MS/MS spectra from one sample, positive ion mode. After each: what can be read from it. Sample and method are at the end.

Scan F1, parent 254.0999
172.097:100[C8H14NO3+ (loss of C2H3NaO2)] 87.045:56[C4H7O2+] 254.100:15[C10H17NNaO5+ precursor] 186.113:10[C9H16NO3+ (loss of CHNaO2)] 173.100:10 95.086:9[C7H11+] 81.071:7[C6H9+] 194.079:7[C8H13NNaO3+ (loss of C2H4O2)] 83.086:6[C6H11+] 109.102:6[C8H13+] 101.060:6[C5H9O2+] 97.102:5[C7H13+] 121.101:4[C9H13+] 135.117:4
Annotation: [M+Na]+ of C10H17NO5; best candidate, uncertain: 2-[acetyl(2-acetyloxyethyl)amino]ethyl acetate, CC(=O)OCCN(CCOC(C)=O)C(C)=O. Retention time: 5.3 min.
Candidates for C10H17NO5 [M+Na]+, with the chance of each: 2-[acetyl(2-acetyloxyethyl)amino]ethyl acetate, CC(=O)OCCN(CCOC(C)=O)C(C)=O, p=62%; none of these, p=38%

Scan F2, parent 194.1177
194.118:100[C11H16NO2+ precursor] 135.044:51[C8H7O2+ (loss of C3H9N)] 178.050:12 150.055:8[C8H8NO2+ (loss of C3H8)] 89.060:6 136.047:5 107.051:3 177.055:2
Annotation: C11H16NO2+; most likely C11H15NO2 as [M+H]+. No structure assigned. Retention time: 5.3 min.

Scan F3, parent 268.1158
186.112:100[C9H16NO3+ (loss of C2H3NaO2)] 172.097:67[C8H14NO3+ (loss of C3H5NaO2)] 98.985:61 101.060:54[C5H9O2+] 87.046:49 95.087:23 81.070:23[C6H9+] 251.201:18 97.103:17 121.103:17 135.117:15[C10H15+] 109.102:15[C8H13+] 83.086:15[C6H11+] 123.117:15[C9H15+] 93.071:14[C7H9+] 187.116:14 149.135:13 107.086:12[C8H11+] 97.066:10 233.227:10 85.066:8 163.150:8
Annotation: Best ion formula, uncertain: C11H19NNaO5+. Retention time: 5.3 min.

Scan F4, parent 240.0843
172.097:100[C8H14NO3+ (loss of CHNaO2)] 87.045:64[C4H7O2+] 158.081:24[C7H12NO3+ (loss of C2H3NaO2)] 95.086:18[C7H11+] 109.102:13[C8H13+] 81.071:11[C6H9+] 173.100:11 240.084:8[C9H15NNaO5+ precursor] 85.065:8[C5H9O+] 135.117:7 83.086:7[C6H11+] 123.117:7 97.102:6[C7H13+] 205.195:6 149.133:5 107.086:5[C8H11+] 121.102:5
Annotation: Best ion formula, uncertain: C9H15NNaO5+. This ion alone may not settle the call. Retention time: 5.3 min.

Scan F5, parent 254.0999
172.097:100[C8H14NO3+ (loss of C2H3NaO2)] 87.045:61[C4H7O2+] 254.100:17[C10H17NNaO5+ precursor] 173.100:10 186.113:10[C9H16NO3+ (loss of CHNaO2)] 95.086:9[C7H11+] 109.102:7[C8H13+] 81.071:7[C6H9+] 101.060:7[C5H9O2+] 194.079:6[C8H13NNaO3+ (loss of C2H4O2)] 83.086:6[C6H11+] 214.216:5 123.117:5[C9H15+] 97.102:5[C7H13+] 135.117:4 121.101:4[C9H13+]
Annotation: [M+Na]+ of C10H17NO5; best candidate, uncertain: 2-[acetyl(2-acetyloxyethyl)amino]ethyl acetate, CC(=O)OCCN(CCOC(C)=O)C(C)=O. Retention time: 5.4 min.
Candidates for C10H17NO5 [M+Na]+, with the chance of each: 2-[acetyl(2-acetyloxyethyl)amino]ethyl acetate, CC(=O)OCCN(CCOC(C)=O)C(C)=O, p=62%; none of these, p=38%

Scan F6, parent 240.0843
172.097:100[C8H14NO3+ (loss of CHNaO2)] 87.045:68[C4H7O2+] 158.081:24[C7H12NO3+ (loss of C2H3NaO2)] 95.086:13[C7H11+] 173.100:11 109.102:11[C8H13+] 81.071:11[C6H9+] 83.086:11[C6H11+] 97.102:8[C7H13+] 85.029:8[C4H5O2+] 240.084:8[C9H15NNaO5+ precursor] 123.117:7 85.065:6[C5H9O+] 135.117:6 121.101:5 205.195:5 107.087:4[C8H11+]
Annotation: Best ion formula, uncertain: C9H15NNaO5+. This ion alone may not settle the call. Retention time: 5.4 min.

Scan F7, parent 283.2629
95.086:100[C7H11+] 97.102:92[C7H13+] 81.070:92[C6H9+] 83.086:85[C6H11+] 135.117:78[C10H15+] 121.101:72[C9H13+] 109.102:69[C8H13+] 149.135:60 247.242:55[C18H31+ (loss of 2 H2O)] 107.086:54[C8H11+] 85.102:49[C6H13+] 163.148:42 265.257:42 93.070:41[C7H9+] 123.119:38 111.117:36[C8H15+] 97.065:35[C6H9O+] 139.112:32[C9H15O+] 111.082:29 153.130:28 125.096:27[C8H13O+] 177.164:24
Annotation: C18H35O2+; most likely C18H34O2 as [M+H]+. No structure assigned. Class: Fatty Acyls. Retention time: 5.4 min.

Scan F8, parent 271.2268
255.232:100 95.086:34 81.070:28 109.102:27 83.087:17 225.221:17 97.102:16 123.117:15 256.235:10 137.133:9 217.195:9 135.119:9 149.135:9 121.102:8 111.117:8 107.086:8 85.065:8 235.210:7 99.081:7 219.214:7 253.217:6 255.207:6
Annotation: C16H31O3+; most likely C16H30O3 as [M+H]+. No structure assigned. Retention time: 5.4 min.

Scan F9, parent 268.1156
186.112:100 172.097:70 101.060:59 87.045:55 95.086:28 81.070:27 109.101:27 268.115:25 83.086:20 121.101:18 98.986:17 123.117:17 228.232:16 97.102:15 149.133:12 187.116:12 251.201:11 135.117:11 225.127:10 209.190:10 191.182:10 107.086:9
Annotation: Small ions: 109.101 C8H13+, 107.086 C8H11+, 101.060 C5H9O2+, 97.102 C7H13+, 95.086 C7H11+, 87.045 C4H7O2+, 83.086 C6H11+, 81.070 C6H9+. Retention time: 5.4 min.

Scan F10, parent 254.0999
172.097:100[C8H14NO3+ (loss of C2H3NaO2)] 87.045:52[C4H7O2+] 254.100:16[C10H17NNaO5+ precursor] 173.100:11 186.112:10[C9H16NO3+ (loss of CHNaO2)] 95.086:9[C7H11+] 81.071:9[C6H9+] 109.101:8[C8H13+] 83.086:7[C6H11+] 97.102:6[C7H13+] 101.060:6[C5H9O2+] 194.079:6 219.211:5 135.117:5 149.132:5 123.117:4[C9H15+] 85.065:4[C5H9O+] 121.101:4[C9H13+]
Annotation: [M+Na]+ of C10H17NO5; best candidate, uncertain: 2-[acetyl(2-acetyloxyethyl)amino]ethyl acetate, CC(=O)OCCN(CCOC(C)=O)C(C)=O. Retention time: 5.5 min.
Candidates for C10H17NO5 [M+Na]+, with the chance of each: 2-[acetyl(2-acetyloxyethyl)amino]ethyl acetate, CC(=O)OCCN(CCOC(C)=O)C(C)=O, p=61%; none of these, p=39%

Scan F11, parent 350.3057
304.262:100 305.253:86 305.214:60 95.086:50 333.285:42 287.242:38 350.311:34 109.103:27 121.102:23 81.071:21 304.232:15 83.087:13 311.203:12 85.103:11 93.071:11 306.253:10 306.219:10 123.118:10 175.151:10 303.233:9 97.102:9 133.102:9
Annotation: Composition C22H40NO2+; not identified further. Retention time: 5.5 min.

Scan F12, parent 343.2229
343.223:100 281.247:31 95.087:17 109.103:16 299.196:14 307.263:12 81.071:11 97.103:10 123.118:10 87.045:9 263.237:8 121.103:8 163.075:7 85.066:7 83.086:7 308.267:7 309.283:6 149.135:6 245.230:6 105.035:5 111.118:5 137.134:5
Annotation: Small ions: 87.045 C4H7O2+, 83.086 C6H11+, 81.071 C6H9+. Retention time: 5.5 min.

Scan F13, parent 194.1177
194.118:100[C11H16NO2+ precursor] 135.044:52[C8H7O2+ (loss of C3H9N)] 178.050:28 150.055:20[C8H8NO2+ (loss of C3H8)] 89.061:10 177.057:7 136.049:6 139.112:6[C9H15O+ (loss of C2HNO)] 145.030:4 95.087:3 125.098:3 107.051:3 111.082:3 133.088:3 87.045:3 81.071:2[C6H9+] 135.118:2[C10H15+ (loss of CHNO2)] 113.965:2 107.087:2 109.103:2 121.102:2[C9H13+ (loss of C2H3NO2)] 79.055:2[C6H7+]
Annotation: Best ion formula, uncertain: C11H16NO2+. Retention time: 5.5 min.

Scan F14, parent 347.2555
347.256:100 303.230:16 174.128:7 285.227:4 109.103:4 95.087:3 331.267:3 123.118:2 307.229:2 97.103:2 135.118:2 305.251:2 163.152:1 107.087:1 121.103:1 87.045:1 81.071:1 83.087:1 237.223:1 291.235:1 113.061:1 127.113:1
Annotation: Small ions: 135.118 C10H15+, 127.113 C8H15O+, 123.118 C9H15+, 87.045 C4H7O2+. Retention time: 5.5 min.

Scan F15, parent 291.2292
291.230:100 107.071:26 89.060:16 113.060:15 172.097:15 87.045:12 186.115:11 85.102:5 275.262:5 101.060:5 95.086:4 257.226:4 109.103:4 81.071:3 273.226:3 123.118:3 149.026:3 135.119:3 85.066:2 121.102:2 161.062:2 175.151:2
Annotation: Small ions: 107.071 C4H11O3+, 101.060 C5H9O2+, 95.086 C7H11+, 89.060 C4H9O2+, 87.045 C4H7O2+, 85.102 C6H13+. Often a marker: 89.060 (polyethylene glycol unit); isomers are possible. Retention time: 5.5 min.

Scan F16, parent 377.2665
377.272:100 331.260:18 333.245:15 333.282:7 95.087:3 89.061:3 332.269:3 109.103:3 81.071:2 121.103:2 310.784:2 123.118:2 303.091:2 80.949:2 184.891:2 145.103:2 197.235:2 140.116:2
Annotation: Small ions: 123.118 C9H15+, 121.103 C9H13+, 95.087 C7H11+. Retention time: 5.6 min.

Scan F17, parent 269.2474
269.248:100[C17H33O2+ precursor] 95.086:84[C7H11+] 81.071:59[C6H9+] 109.102:51[C8H13+] 97.103:37 83.086:33[C6H11+] 85.065:31[C5H9O+] 123.117:31[C9H15+] 149.133:24 187.116:22 186.113:22 121.102:21[C9H13+] 135.117:21[C10H15+] 101.060:21[C5H9O2+] 93.071:20[C7H9+] 87.045:20[C4H7O2+] 233.226:20 186.222:19 107.086:19[C8H11+] 111.118:18 113.096:16[C7H13O+] 172.097:16
Annotation: C17H33O2+; most likely C17H32O2 as [M+H]+. No structure assigned. Retention time: 5.6 min.

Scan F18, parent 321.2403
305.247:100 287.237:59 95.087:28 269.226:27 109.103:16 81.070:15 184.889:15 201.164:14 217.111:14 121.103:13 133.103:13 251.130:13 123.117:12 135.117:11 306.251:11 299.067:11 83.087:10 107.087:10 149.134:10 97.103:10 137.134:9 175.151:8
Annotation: Small ions: 123.117 C9H15+, 81.070 C6H9+. Retention time: 5.6 min.

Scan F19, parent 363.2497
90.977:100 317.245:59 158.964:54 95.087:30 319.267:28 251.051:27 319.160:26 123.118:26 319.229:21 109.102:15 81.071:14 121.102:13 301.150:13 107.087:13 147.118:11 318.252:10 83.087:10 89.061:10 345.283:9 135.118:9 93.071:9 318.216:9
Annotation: Precursor loses CH2O2 to 317.245. Small ions: 147.118 C11H15+, 135.118 C10H15+, 121.102 C9H13+, 109.102 C8H13+, 93.071 C7H9+, 89.061 C4H9O2+. Retention time: 5.6 min.

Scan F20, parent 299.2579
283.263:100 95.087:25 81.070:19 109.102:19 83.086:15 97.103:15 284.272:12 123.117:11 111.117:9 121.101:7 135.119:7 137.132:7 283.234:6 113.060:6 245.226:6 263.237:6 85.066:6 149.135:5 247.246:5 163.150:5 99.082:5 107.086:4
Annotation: Composition C18H35O3+; not identified further. This scan alone may not settle the call. Retention time: 5.6 min.

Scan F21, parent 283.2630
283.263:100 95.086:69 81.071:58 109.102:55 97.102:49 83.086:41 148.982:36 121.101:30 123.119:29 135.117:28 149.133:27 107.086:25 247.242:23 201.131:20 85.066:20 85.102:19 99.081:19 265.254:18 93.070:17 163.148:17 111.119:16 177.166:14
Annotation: Precursor loses H2O to 265.254, 2 H2O to 247.242. Tentative formulas, best first: C18H35O2+, score 0.90. The first would be C18H34O2 as [M+H]+. Assuming C18H35O2+: peaks explained: 265.254 C18H33O+, 247.242 C18H31+, 149.133 C11H17+, 135.117 C10H15+, 121.101 C9H13+, 109.102 C8H13+, 107.086 C8H11+, 99.081 C6H11O+, 97.102 C7H13+, 95.086 C7H11+, 93.070 C7H9+, 85.102 C6H13+, 83.086 C6H11+, 81.071 C6H9+. Retention time: 5.7 min.

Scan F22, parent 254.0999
172.097:100[C8H14NO3+ (loss of C2H3NaO2)] 87.045:55[C4H7O2+] 254.100:16[C10H17NNaO5+ precursor] 173.100:11 186.113:9[C9H16NO3+ (loss of CHNaO2)] 194.079:6[C8H13NNaO3+ (loss of C2H4O2)] 101.060:5[C5H9O2+]
Annotation: [M+Na]+ of C10H17NO5; best candidate, uncertain: 2-[acetyl(2-acetyloxyethyl)amino]ethyl acetate, CC(=O)OCCN(CCOC(C)=O)C(C)=O. Class: Carboxylic acids and derivatives. Retention time: 5.7 min.
Candidates for C10H17NO5 [M+Na]+, with the chance of each: 2-[acetyl(2-acetyloxyethyl)amino]ethyl acetate, CC(=O)OCCN(CCOC(C)=O)C(C)=O, p=65%; none of these, p=35%

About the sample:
Mass spectrometer: Q-Exactive
This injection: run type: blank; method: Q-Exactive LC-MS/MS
Data set: 3D-Maize I
Tags: Maize, Metabolomics, LC-MS/MS
Accession: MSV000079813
